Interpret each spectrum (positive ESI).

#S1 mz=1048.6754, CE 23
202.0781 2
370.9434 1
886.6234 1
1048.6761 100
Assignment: Tentatively iGb3Cer d18:0/16:0, CCCCCCCCCCCCCCCC(=O)NC(COC1OC(CO)C(OC2OC(CO)C(O)C(OC3OC(CO)C(O)C(O)C3O)C2O)C(O)C1O)C(O)CCCCCCCCCCCCCCC or a related isomer (C52H99NO18, [M+Na]+). Class: Sphingolipids. Another ion of the same compound would help confirm this. Retention time: 6.5 min.
Peaks:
m/z 202.0781 C16H10+•
m/z 886.6234 C46H89NNaO13+
m/z 1048.6761 C52H99NNaO18+ (precursor)

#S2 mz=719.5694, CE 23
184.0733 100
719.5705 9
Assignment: Likely formula C39H79N2O7P ([M+H]+, ion C39H80N2O7P+). Retention time: 6.5 min.
Peaks:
m/z 184.0733 C5H15NO4P+
m/z 719.5705 C39H80N2O7P+ (precursor)

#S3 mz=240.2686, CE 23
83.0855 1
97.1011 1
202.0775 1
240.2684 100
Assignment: Ion formula probably C16H34N+. Retention time: 6.5 min.
Peaks:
m/z 83.0855 C6H11+
m/z 97.1011 C7H13+
m/z 240.2684 C16H34N+ (precursor)

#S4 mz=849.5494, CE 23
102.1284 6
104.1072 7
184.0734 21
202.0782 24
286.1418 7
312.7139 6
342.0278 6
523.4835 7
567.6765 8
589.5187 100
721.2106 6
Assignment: Likely formula C44H81O13P ([M+H]+, ion C44H82O13P+). Class: Glycerophospholipids. Retention time: 6.6 min.
Peaks:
m/z 184.0734 C9H12O4+•
m/z 202.0782 C16H10+•
m/z 589.5187 C38H69O4+

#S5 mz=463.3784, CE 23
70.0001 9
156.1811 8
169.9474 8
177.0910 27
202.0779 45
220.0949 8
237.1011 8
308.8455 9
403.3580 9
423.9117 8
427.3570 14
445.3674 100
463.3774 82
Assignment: Likely formula C29H50O4 ([M+H]+, ion C29H51O4+). A better scan would help confirm this. Retention time: 6.6 min.
Peaks:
m/z 177.0910 C11H13O2+
m/z 403.3580 C27H47O2+ (loss of C2H4O2)
m/z 427.3570 C29H47O2+ (loss of 2 H2O)
m/z 445.3674 C29H49O3+ (loss of H2O)
m/z 463.3774 C29H51O4+ (precursor)
Ranked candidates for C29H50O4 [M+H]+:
CC1=C(C)C(=O)C2(CCC(C)(O)CCCC(C)CCCC(C)CCCC(C)C)OC2(C)C1=O 0.11
Alpha-Tocospiro A, CC(=O)C1(O)C(C)=C(C)C(=O)C12CCC(C)(CCCC(C)CCCC(C)CCCC(C)C)O2 0.10
CC1=C(CCC(C)(O)CCCC(C)CCCC(C)CCCC(C)C)C(=O)C2(C)OC2(C)C1=O 0.10
CC(=O)C12OC(C)(CCCC(C)CCCC(C)CCCC(C)C)CCC1(O)C(=O)C(C)=C2C 0.05
CC1=C2CCC(C)(CCCC(C)CCCC(C)CCCC(C)C)OC23OC3(C)C(C)(O)C1=O 0.03
something else 0.61

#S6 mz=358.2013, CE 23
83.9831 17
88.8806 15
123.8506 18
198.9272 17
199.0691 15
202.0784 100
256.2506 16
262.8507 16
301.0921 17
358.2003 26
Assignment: Ion formula probably C21H28NO4+. A better scan would help confirm this. Retention time: 6.6 min.

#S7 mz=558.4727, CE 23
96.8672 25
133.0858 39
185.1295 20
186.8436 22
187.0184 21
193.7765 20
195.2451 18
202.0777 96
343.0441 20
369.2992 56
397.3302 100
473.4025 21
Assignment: Ion formula probably C32H64NO6+. Retention time: 6.6 min.

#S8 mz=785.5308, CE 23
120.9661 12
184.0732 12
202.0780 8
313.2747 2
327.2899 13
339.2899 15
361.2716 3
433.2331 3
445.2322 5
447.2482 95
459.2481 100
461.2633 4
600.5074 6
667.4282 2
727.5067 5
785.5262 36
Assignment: Ion formula probably C41H79NaO10P+. Retention time: 6.6 min.
Peaks:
m/z 184.0732 C9H12O4+•
m/z 327.2899 C20H39O3+
m/z 339.2899 C21H39O3+
m/z 445.2322 C20H39NaO7P+
m/z 447.2482 C20H41NaO7P+
m/z 459.2481 C21H41NaO7P+
m/z 785.5262 C41H79NaO10P+ (precursor)

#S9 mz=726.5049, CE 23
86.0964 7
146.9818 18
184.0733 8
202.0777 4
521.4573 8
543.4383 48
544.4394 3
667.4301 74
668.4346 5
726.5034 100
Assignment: Ion formula probably C38H74NNaO8P+. Class: Glycerophospholipids. Retention time: 6.6 min.
Peaks:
m/z 86.0964 C5H12N+
m/z 146.9818 C2H5NaO4P+
m/z 521.4573 C33H61O4+
m/z 543.4383 C33H60NaO4+
m/z 667.4301 C35H65NaO8P+ (loss of C3H9N)
m/z 726.5034 C38H74NNaO8P+ (precursor)

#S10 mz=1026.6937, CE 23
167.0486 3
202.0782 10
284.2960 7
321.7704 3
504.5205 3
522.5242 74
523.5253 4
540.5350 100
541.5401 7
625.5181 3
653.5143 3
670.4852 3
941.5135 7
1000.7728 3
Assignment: The ion is C52H100NO18+. Much of the strong signal is not assigned to this ion. Retention time: 6.6 min.

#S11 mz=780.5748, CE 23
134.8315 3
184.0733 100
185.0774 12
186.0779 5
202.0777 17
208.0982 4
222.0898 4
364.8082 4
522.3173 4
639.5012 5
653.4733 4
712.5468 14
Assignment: Ion formula probably C41H83NO10P+. Another ion of the same compound would help confirm this. Retention time: 6.6 min.
Peaks:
m/z 184.0733 C5H15NO4P+
m/z 222.0898 C8H17NO4P+
m/z 522.3173 C25H49NO8P+
m/z 653.4733 C34H70O9P+
m/z 712.5468 C37H79NO9P+ (loss of C4H4O)

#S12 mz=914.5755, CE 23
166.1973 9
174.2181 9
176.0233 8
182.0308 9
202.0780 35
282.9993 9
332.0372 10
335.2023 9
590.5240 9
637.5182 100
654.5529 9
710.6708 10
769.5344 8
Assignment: Ion formula probably C48H85NO13P+. Retention time: 6.5 min.
Peaks:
m/z 282.9993 C11H8O7P+
m/z 332.0372 C8H15NO11P+

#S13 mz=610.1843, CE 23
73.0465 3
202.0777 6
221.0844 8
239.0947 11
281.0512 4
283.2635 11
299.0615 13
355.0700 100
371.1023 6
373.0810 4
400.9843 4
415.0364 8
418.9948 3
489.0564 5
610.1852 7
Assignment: Likely siloxane background ion. Retention time: 6.6 min.

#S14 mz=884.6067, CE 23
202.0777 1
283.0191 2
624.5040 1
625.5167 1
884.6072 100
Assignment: The ion is C46H87NNaO13+. Another ion of the same compound would help confirm this. Retention time: 6.5 min.

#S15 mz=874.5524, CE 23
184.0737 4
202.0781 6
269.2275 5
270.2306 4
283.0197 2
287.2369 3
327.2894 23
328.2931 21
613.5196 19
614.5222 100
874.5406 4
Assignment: The ion is C46H82O13P+. What was isolated is the M+1 isotope of that ion. Retention time: 6.6 min.

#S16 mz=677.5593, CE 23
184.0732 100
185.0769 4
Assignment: Probably SM 32:0;O2, C37H77N2O6P, as [M+H]+. Retention time: 6.6 min.
Peaks:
m/z 184.0732 C5H15NO4P+

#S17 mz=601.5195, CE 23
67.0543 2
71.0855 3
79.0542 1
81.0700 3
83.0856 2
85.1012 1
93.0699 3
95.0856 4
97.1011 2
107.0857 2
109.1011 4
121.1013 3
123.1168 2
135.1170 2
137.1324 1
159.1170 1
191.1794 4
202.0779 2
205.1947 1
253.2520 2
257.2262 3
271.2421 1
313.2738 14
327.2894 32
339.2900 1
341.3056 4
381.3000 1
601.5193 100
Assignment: Ion formula probably C39H69O4+. Retention time: 6.6 min.
Peaks:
m/z 67.0543 C5H7+
m/z 71.0855 C5H11+
m/z 81.0700 C6H9+
m/z 83.0856 C6H11+
m/z 85.1012 C6H13+
m/z 93.0699 C7H9+
m/z 95.0856 C7H11+
m/z 97.1011 C7H13+
m/z 107.0857 C8H11+
m/z 109.1011 C8H13+
m/z 121.1013 C9H13+
m/z 123.1168 C9H15+
m/z 135.1170 C10H15+
m/z 137.1324 C10H17+
m/z 191.1794 C14H23+
m/z 253.2520 C17H33O+
m/z 257.2262 C19H29+
m/z 271.2421 C20H31+
m/z 313.2738 C19H37O3+
m/z 327.2894 C20H39O3+
m/z 341.3056 C21H41O3+
m/z 381.3000 C23H41O4+
m/z 601.5193 C39H69O4+ (precursor)

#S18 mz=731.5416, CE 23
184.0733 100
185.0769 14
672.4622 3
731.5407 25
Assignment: Probably PC 32:2, C40H76NO8P, as [M+H]+. What was isolated is the M+1 isotope of that ion. Retention time: 6.6 min.

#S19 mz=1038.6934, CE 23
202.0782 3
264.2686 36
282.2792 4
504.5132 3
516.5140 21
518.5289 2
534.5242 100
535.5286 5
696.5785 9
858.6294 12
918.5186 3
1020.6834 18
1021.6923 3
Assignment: The ion is C53H100NO18+. Much of the strong signal is not assigned to this ion. Retention time: 6.6 min.

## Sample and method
Sample origin: Homo sapiens
Acquired on: Thermo Orbitrap Exploris 240
Material: cultured fibroblast cells
Treatment: HCMV infection (TB40/E-GFP)
Time: 24 hours post infection
Strain: HFF-hTERT fibroblasts
This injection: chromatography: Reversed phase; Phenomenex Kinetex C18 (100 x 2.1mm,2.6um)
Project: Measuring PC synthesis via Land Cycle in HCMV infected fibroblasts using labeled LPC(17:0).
